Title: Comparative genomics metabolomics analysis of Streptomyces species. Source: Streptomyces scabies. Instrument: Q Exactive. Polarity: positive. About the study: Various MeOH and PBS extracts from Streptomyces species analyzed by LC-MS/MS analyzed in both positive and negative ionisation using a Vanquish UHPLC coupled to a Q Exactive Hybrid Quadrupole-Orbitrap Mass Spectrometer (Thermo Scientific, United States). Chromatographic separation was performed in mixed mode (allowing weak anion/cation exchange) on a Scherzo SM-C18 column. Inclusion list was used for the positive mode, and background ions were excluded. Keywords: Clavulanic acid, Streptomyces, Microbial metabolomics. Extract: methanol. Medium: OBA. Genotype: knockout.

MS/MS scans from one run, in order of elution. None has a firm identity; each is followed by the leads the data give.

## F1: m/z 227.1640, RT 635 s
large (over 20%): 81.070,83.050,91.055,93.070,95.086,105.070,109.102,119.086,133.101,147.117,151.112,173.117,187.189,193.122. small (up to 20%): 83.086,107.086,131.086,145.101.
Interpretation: Assigned ions: 109.102 C8H13+, 95.086 C7H11+, 83.050 C5H7O+, 81.070 C6H9+. Ion C13H23O3+, likely [M+H]+ of C13H22O3; structure open.

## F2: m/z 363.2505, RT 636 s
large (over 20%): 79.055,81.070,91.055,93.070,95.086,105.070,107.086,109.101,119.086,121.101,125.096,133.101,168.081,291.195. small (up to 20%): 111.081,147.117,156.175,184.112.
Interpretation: Fragments with one fitting formula: 109.101 C8H13+, 107.086 C8H11+, 95.086 C7H11+, 93.070 C7H9+, 81.070 C6H9+. No confident formula. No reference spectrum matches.

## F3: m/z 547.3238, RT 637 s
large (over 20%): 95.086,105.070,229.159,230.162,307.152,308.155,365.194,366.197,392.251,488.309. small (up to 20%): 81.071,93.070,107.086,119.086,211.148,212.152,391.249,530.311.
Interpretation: Fragment formulas: 365.194 C18H30NaO6+, 307.152 C15H24NaO5+, 105.070 C8H9+, 95.086 C7H11+. Ion formula probably C29H48NaO8+.

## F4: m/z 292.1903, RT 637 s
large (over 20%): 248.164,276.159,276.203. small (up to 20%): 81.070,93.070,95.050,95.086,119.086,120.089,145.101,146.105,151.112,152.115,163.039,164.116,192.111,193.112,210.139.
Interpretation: Assigned ions: 276.159 C16H22NO3+, 248.164 C15H22NO2+, 119.086 C9H11+. Ion C17H26NO3+, likely [M+H]+ of C17H25NO3; structure open.

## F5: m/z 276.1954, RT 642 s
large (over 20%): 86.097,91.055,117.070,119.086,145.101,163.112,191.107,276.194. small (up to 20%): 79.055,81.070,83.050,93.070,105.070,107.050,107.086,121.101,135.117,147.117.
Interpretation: Ranked ion formulas (unconfirmed): C17H26NO2+ (100% of fragment height). Under C17H26NO2+: main product ions: 191.107 C12H15O2+, 163.112 C11H15O+, 119.086 C9H11+. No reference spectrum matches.

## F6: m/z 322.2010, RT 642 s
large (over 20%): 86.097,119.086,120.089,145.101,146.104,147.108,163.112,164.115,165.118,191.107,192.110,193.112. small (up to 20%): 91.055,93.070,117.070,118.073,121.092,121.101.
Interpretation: Fragments: 191.107 C12H15O2+, 163.112 C11H15O+, 119.086 C9H11+. The ion is C18H28NO4+. Much of the strong signal is not assigned to this ion.

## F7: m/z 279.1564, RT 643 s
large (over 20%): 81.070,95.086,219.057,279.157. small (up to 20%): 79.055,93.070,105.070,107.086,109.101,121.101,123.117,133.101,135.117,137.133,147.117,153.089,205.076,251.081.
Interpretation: Peaks explained: 95.086 C7H11+, 81.070 C6H9+. Ion C14H24NaO4+, likely [M+Na]+ of C14H24O4; structure open.

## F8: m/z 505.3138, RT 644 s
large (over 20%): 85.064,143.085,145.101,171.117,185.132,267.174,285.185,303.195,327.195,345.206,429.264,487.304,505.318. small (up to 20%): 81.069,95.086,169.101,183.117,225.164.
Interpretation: Losses from the precursor: H2O to 487.304. Ion formula probably C29H45O7+. A better scan would help confirm this.

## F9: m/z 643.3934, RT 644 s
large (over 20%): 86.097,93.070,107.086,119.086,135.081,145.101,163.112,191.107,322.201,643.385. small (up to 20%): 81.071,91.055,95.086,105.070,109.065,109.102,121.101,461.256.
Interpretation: Fragments with one fitting formula: 163.112 C11H15O+, 145.101 C11H13+, 135.081 C9H11O+, 119.086 C9H11+, 107.086 C8H11+. No confident formula. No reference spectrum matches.

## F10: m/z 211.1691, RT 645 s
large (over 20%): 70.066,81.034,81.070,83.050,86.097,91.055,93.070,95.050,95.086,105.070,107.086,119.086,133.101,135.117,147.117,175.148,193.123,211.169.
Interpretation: Losses from the precursor: 2 H2O to 175.148. Fragments with one fitting formula: 107.086 C8H11+, 95.086 C7H11+, 95.050 C6H7O+, 81.070 C6H9+, 81.034 C5H5O+. No confident formula. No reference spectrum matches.

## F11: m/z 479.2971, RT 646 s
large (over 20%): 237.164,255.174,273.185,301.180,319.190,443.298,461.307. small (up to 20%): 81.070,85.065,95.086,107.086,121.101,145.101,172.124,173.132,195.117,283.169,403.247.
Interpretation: Fragments with one fitting formula: 145.101 C11H13+, 121.101 C9H13+, 107.086 C8H11+, 95.086 C7H11+, 85.065 C5H9O+. No confident formula. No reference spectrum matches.

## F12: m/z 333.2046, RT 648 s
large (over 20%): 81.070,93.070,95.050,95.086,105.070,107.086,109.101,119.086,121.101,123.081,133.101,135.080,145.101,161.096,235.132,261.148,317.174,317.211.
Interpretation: Fragments with one fitting formula: 161.096 C11H13O+, 107.086 C8H11+, 95.086 C7H11+, 95.050 C6H7O+, 81.070 C6H9+. No confident formula. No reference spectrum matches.

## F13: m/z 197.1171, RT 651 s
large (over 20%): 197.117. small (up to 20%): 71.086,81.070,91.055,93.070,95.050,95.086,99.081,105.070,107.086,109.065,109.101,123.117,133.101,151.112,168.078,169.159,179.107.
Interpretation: Losses from the precursor: H2O to 179.107, CH2O2 to 151.112, CH2O2 + H2O to 133.101, C2H2O3 to 123.117. Fragments with one fitting formula: 133.101 C10H13+, 123.117 C9H15+, 109.101 C8H13+, 95.086 C7H11+, 81.070 C6H9+. No confident formula. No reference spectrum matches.

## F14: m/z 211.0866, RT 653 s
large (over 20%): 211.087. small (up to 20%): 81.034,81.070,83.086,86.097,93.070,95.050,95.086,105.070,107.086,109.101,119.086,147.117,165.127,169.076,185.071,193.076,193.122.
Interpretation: Losses from the precursor: H2O to 193.076, C2H2O to 169.076. Assigned ions: 193.076 C13H9N2+, 169.076 C11H9N2+. [M+H]+ of C13H10N2O; probably 1-acetyl beta carboline, CC(=O)c1nccc2c1[nH]c1ccccc12 or a near isomer.
Structure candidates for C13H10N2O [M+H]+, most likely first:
1-acetyl beta carboline, CC(=O)c1nccc2c1[nH]c1ccccc12: 46%
1-(9H-pyrido[3,4-b]indol-4-yl)ethanone, CC(=O)c1cncc2[nH]c3ccccc3c12: 6%
1-(3H-benzo[e]benzimidazol-2-yl)ethanone, CC(=O)c1nc2c(ccc3ccccc32)[nH]1: 4%
other: 44%

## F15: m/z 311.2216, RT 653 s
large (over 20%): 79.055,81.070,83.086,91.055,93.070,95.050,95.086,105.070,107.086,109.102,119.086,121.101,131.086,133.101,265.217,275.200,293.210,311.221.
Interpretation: Losses from the precursor: H2O to 293.210, 2 H2O to 275.200, CH2O2 to 265.217. Assigned ions: 275.200 C18H27O2+, 109.102 C8H13+, 107.086 C8H11+, 95.086 C7H11+, 93.070 C7H9+, 81.070 C6H9+. The ion is C18H31O4+.
